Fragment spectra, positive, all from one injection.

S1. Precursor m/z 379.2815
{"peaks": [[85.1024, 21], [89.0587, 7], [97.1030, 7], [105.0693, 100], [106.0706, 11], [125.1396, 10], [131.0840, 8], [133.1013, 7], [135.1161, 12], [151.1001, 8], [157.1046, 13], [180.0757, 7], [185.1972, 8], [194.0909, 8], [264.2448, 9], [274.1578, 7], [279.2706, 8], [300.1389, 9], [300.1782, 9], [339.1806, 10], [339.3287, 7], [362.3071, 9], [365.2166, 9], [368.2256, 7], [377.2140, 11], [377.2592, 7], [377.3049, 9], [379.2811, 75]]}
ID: Best ion formula, uncertain: C21H40NaO4+. This ion alone may not settle the call. Retention time: 459 s.

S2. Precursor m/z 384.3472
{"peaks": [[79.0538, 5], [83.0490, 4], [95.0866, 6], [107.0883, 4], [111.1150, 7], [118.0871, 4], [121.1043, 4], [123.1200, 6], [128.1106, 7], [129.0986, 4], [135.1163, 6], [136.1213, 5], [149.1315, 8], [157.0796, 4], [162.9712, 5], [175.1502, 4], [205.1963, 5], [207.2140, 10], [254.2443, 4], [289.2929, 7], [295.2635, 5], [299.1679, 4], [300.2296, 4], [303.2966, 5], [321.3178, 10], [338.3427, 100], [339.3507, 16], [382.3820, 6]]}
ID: Likely formula C23H45NO3 ([M+H]+, ion C23H46NO3+). Estimated probability 0.81. Retention time: 459 s.
Annotated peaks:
  m/z 79.0538 C6H7+
  m/z 95.0866 C7H11+
  m/z 205.1963 C15H25+ (C8H21NO3 lost)
  m/z 295.2635 C19H35O2+ (C4H11NO lost)
  m/z 321.3178 C22H41O+ (CH5NO2 lost)
  m/z 338.3427 C22H44NO+ (CH2O2 lost)

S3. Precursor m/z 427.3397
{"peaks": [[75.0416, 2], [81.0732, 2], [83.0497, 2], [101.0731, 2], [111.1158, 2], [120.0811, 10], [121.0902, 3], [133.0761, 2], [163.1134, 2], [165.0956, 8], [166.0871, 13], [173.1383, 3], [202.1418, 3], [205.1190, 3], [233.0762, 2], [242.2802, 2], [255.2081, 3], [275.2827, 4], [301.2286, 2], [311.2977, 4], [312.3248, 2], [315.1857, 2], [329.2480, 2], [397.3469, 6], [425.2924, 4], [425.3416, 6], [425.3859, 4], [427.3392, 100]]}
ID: Low-mass fragments fit 163.1134 C11H15O+, 133.0761 C8H9N2+, 120.0811 C8H10N+, 83.0497 C5H7O+. Formula: undetermined. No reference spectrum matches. Retention time: 460 s.

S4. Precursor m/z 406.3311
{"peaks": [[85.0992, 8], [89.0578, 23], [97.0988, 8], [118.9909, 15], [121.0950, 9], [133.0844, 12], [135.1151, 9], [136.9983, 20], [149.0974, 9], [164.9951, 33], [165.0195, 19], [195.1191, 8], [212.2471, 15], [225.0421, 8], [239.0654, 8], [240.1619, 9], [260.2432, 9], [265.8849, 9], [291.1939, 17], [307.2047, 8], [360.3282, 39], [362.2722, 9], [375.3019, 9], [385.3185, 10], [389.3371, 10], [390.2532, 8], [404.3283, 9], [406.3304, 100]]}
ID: Neutral losses: CH2O2 to 360.3282. Low-mass fragments fit 149.0974 C10H13O+. Formula: undetermined. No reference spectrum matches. Retention time: 460 s.

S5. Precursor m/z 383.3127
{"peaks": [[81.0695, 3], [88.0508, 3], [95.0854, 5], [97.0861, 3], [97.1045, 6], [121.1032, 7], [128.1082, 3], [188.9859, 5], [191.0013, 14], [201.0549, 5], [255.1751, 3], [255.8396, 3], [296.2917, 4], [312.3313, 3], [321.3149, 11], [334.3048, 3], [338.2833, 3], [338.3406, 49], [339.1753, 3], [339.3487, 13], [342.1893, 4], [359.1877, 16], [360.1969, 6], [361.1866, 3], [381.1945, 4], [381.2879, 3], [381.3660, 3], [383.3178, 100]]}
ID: Low-mass fragments fit 128.1082 C7H14NO+, 95.0854 C7H11+, 81.0695 C6H9+. Formula: undetermined. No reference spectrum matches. Retention time: 461 s.

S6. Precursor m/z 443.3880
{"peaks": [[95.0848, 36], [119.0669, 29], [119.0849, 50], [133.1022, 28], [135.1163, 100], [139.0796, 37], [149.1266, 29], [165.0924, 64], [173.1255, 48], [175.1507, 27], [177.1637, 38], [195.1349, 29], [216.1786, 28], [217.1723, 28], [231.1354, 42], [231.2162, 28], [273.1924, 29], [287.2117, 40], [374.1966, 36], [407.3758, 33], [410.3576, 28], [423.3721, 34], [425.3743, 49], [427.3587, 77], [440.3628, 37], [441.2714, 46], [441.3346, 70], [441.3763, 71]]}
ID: Composition C30H51O2+; not identified further. Retention time: 463 s.

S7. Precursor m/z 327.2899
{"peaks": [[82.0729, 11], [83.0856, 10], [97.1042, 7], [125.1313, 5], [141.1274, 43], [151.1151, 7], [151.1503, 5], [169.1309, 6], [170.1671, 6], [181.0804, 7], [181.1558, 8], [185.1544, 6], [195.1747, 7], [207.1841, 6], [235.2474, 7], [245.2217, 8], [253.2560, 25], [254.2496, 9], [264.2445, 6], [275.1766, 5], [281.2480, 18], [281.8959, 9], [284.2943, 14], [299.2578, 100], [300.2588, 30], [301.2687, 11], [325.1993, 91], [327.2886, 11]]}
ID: Best ion formula, uncertain: C20H39O3+. Retention time: 464 s.

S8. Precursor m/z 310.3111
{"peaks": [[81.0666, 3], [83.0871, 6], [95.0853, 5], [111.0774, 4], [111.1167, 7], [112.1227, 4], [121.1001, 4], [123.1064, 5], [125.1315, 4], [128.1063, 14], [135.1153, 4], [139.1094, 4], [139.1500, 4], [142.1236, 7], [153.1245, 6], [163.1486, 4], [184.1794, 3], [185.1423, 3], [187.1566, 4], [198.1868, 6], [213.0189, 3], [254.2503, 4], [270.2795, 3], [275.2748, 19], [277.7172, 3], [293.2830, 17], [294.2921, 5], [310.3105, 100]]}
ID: A weak lead: FA 20:1 amide, C20H39NO, [M+H]+. Retention time: 465 s.

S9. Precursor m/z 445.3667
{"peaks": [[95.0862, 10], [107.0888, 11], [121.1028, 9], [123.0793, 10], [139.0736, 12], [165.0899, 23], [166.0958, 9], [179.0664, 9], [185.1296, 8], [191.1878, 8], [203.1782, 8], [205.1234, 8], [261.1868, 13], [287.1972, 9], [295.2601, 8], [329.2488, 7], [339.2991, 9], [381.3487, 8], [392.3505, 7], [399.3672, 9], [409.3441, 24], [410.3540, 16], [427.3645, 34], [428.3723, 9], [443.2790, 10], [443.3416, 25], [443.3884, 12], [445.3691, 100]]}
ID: Best ion formula, uncertain: C29H49O3+. A better scan would help confirm this. Retention time: 466 s.

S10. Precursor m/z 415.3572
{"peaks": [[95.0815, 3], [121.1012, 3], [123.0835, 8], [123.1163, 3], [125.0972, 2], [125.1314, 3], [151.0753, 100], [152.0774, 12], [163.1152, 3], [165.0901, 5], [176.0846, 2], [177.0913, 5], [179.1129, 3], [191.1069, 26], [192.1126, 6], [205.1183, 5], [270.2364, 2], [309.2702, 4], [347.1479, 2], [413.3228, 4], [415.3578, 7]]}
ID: Candidate ion formulas, none certain: C28H47O2+, score 0.72. The first would be C28H46O2 as [M+H]+. Assuming C28H47O2+: fragment formulas: 191.1069 C12H15O2+, 177.0913 C11H13O2+, 151.0753 C9H11O2+. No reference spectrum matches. Retention time: 468 s.

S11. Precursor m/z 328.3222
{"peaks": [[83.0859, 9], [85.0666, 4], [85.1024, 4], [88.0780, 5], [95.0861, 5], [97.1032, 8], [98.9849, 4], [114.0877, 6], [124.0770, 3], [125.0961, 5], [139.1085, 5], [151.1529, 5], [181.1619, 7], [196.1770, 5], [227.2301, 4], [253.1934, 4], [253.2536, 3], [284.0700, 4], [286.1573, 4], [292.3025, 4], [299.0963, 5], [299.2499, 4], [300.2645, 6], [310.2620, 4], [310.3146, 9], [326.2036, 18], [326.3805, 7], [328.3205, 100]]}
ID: Best ion formula, uncertain: C20H42NO2+. Retention time: 468 s.

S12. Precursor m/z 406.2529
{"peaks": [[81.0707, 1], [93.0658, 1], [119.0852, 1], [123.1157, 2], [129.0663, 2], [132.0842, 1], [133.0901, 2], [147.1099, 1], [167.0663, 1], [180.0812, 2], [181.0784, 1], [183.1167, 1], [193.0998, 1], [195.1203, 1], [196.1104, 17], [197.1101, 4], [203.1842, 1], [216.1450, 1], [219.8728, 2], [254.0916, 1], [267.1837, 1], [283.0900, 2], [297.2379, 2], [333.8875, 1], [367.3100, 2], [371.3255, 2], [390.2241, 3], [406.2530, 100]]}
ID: Best ion formula, uncertain: C30H32N+. Retention time: 468 s.

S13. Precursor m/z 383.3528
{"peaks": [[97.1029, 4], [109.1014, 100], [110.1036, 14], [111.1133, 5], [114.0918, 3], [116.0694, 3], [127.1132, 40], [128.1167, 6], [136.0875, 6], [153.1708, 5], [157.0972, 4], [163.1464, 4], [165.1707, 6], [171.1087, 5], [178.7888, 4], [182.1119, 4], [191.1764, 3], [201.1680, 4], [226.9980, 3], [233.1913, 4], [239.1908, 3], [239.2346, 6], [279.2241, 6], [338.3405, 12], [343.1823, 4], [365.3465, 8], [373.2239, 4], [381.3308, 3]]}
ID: Likely formula C24H46O3 ([M+H]+, ion C24H47O3+). Estimated probability 0.81. Retention time: 469 s.
Annotated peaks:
  m/z 109.1014 C8H13+
  m/z 127.1132 C8H15O+

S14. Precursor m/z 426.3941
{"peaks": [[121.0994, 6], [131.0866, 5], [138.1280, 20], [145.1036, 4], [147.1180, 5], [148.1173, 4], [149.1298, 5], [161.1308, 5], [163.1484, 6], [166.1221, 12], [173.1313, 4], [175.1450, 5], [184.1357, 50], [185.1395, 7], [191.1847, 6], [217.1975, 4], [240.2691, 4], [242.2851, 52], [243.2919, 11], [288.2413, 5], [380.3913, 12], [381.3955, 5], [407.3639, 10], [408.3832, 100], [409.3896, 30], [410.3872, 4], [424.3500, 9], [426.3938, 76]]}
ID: Best ion formula, uncertain: C26H52NO3+. A better scan would help confirm this. Estimated probability 0.70. Retention time: 469 s.
Annotated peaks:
  m/z 131.0866 C10H11+
  m/z 138.1280 C9H16N+
  m/z 147.1180 C11H15+
  m/z 163.1484 C12H19+
  m/z 242.2851 C16H36N+ (C10H16O3 lost)
  m/z 380.3913 C25H50NO+ (CH2O2 lost)
  m/z 408.3832 C26H50NO2+ (H2O lost)
  m/z 426.3938 precursor

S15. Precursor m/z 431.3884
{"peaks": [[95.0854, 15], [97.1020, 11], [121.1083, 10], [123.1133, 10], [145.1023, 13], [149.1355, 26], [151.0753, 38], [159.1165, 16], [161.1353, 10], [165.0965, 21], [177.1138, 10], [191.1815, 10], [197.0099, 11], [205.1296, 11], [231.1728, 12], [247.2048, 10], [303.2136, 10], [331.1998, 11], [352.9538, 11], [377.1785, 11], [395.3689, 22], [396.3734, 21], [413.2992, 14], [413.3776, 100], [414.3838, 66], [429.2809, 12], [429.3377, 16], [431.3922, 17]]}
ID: Composition C29H51O2+; not identified further. Retention time: 472 s.

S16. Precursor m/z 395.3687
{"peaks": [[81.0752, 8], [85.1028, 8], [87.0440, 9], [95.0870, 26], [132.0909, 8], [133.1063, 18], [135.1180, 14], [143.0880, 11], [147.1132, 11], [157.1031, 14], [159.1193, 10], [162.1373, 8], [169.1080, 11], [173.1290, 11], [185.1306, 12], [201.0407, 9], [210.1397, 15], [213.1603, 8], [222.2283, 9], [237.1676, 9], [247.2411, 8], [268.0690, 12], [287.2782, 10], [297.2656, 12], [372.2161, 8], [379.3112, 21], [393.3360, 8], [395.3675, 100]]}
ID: Best ion formula, uncertain: C29H47+. This ion alone may not settle the call. Retention time: 473 s.

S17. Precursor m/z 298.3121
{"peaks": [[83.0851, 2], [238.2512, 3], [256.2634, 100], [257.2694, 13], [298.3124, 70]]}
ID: Best ion formula, uncertain: C19H40NO+. A better scan would help confirm this. Estimated probability 0.78. Retention time: 473 s.
Annotated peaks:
  m/z 256.2634 C16H34NO+ (C3H6 lost)
  m/z 298.3124 precursor

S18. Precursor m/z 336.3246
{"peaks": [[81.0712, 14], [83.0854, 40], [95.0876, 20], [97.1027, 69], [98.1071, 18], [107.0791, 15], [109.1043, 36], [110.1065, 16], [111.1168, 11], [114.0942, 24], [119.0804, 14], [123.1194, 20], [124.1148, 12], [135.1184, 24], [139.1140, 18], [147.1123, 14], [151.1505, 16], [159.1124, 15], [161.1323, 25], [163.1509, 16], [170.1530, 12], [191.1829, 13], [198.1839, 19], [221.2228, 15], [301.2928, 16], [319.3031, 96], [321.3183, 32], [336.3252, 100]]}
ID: Low-mass fragments fit 111.1168 C8H15+, 83.0854 C6H11+. Formula: undetermined. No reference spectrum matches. Retention time: 473 s.

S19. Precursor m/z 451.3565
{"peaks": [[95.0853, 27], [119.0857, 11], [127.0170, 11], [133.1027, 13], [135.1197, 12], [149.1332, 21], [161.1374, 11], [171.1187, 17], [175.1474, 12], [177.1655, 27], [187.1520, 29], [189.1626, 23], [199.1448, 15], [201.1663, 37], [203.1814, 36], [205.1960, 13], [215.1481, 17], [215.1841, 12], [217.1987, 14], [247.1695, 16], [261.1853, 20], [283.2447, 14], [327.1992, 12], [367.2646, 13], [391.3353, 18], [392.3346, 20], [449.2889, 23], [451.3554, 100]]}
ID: Neutral losses: C2H4O2 to 391.3353. Low-mass fragments fit 149.1332 C11H17+, 133.1027 C10H13+, 119.0857 C9H11+, 95.0853 C7H11+. Formula: undetermined. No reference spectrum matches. Retention time: 478 s.

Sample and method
MS platform: maXis
Run details: run type: blank
Title: Danone fermentation study
MassIVE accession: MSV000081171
